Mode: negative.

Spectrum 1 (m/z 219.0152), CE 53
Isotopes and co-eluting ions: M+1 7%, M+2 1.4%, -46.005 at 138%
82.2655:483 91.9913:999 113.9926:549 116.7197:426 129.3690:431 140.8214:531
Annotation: Ion formula probably C7H7O8-. Another ion of the same compound would help confirm this. Much of the strong signal is not assigned to this ion. tR 2.1 min.

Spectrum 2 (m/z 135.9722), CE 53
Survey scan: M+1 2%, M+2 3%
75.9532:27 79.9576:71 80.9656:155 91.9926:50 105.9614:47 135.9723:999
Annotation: Reads as inorganic or metal-containing ion. A better scan would help confirm this. tR 2.2 min.

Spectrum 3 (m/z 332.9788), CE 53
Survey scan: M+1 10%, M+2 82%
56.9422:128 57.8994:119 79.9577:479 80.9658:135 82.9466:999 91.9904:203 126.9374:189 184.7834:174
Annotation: Reads as inorganic or metal-containing ion. tR 2.2 min.

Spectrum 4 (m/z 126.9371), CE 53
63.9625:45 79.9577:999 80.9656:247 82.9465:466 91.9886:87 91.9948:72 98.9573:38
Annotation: Reads as inorganic or metal-containing ion. The spectrum may be mixed. tR 2.2 min.

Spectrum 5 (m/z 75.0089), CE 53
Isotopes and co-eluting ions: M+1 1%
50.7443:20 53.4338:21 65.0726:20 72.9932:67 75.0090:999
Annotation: Composition C2H3O3-; not identified further. A better scan would help confirm this. tR 2.2 min.

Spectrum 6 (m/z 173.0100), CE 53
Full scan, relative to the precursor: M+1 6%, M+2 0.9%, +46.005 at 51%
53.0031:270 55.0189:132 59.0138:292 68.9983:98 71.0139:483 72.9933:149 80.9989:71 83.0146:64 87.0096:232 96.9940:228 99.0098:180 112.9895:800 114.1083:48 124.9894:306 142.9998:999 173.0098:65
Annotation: Precursor loses CH2O to 142.9998, C2H4O2 to 112.9895, C2H2O3 to 99.0098, C3H2O3 to 87.0096. By mass alone: 72.9933 C2HO3-, 71.0139 C3H3O2-, 59.0138 C2H3O2-, 55.0189 C3H3O-. No formula scored well. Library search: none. tR 2.2 min.

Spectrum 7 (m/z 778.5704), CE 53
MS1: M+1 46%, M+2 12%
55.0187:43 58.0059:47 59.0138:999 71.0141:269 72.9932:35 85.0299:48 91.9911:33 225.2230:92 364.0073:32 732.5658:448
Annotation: Ion formula probably C41H80NO12-. tR 2.2 min.
Peak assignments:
- 732.5658: C40H78NO10- (loss of CH2O2)
- 225.2230: C15H29O-
- 85.0299: C4H5O2-
- 71.0141: C3H3O2-
- 59.0138: C2H3O2-
- 55.0187: C3H3O-

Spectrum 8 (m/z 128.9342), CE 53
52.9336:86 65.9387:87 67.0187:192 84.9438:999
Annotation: Reads as inorganic or metal-containing ion. The spectrum may be mixed. tR 2.2 min.

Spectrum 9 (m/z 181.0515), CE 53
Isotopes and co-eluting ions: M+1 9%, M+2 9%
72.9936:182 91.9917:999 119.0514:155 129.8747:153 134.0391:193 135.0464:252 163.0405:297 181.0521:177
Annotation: Precursor loses H2O to 163.0405, CH2O2 to 135.0464. By mass alone: 72.9936 C2HO3-. No formula scored well. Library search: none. tR 2.3 min.

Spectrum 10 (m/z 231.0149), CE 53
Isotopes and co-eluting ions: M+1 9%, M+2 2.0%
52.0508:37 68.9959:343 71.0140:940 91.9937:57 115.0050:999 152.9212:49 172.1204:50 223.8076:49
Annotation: Ion formula probably C8H7O8-. tR 2.3 min.

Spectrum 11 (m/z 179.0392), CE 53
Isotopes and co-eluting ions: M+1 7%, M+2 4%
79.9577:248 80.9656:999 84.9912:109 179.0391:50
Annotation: Reads as inorganic or metal-containing ion. tR 2.3 min.

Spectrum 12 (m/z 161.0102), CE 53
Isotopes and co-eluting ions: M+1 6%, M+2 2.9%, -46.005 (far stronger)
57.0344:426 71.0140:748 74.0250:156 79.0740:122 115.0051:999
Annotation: Precursor loses CH2O2 to 115.0051. By mass alone: 71.0140 C3H3O2-, 57.0344 C3H5O-. No formula scored well. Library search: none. tR 2.3 min.

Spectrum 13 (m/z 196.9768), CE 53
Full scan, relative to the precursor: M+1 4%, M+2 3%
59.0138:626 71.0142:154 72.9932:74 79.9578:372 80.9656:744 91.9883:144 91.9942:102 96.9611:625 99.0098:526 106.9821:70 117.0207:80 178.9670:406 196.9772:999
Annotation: Precursor loses H2O to 178.9670, SO3 to 117.0207. By mass alone: 72.9932 C2HO3-, 71.0142 C3H3O2-, 59.0138 C2H3O2-. No formula scored well. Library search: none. tR 2.3 min.

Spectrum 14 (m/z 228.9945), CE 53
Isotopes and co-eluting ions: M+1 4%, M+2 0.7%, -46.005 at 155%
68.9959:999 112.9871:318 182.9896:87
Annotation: Ion formula probably C4H3F6O4-. tR 2.4 min.
Peak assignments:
- 182.9896: C3HF6O2- (loss of CH2O2)
- 68.9959: CF3- (loss of C3H3F3O4)

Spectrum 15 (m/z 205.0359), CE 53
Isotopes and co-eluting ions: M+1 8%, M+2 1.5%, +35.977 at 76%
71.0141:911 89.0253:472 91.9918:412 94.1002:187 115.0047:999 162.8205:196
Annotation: Ion formula probably C7H9O7-. A better scan would help confirm this. tR 2.4 min.
Peak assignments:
- 115.0047: C4H3O4- (loss of C3H6O3)
- 89.0253: C3H5O3- (loss of C4H4O4)
- 71.0141: C3H3O2- (loss of C4H6O5)

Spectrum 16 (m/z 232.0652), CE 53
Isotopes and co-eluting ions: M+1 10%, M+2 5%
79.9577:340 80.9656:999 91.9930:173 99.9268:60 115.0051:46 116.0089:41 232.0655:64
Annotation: Tentative formulas, best first: C9H14NO4S-, score 0.68. Top candidate: [M-H]- of C9H15NO4S. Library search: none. tR 2.4 min.

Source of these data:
MS platform: Thermo Q Exactive Orbitrap
Study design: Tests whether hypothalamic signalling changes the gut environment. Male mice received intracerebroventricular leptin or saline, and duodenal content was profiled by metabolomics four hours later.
Run type: pooled QC
Run details: chromatography: HILIC; Merck SeQuant ZIC-HILIC (150 x 2.1 mm, 5 µm); treatment group: Quality Control; material: Duodenum
Project: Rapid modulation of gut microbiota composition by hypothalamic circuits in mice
